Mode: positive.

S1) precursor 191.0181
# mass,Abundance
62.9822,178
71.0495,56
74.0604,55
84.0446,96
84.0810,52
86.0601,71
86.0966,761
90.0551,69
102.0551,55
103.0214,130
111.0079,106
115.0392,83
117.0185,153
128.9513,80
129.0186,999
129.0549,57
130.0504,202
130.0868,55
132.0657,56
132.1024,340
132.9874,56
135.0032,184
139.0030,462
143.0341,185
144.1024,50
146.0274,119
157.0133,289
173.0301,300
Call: Ion formula probably C5H4N4NaO3+. Another ion of the same compound would help confirm this. RT 21 s.

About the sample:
Sample origin: Homo sapiens
MS platform: Q Exactive
Study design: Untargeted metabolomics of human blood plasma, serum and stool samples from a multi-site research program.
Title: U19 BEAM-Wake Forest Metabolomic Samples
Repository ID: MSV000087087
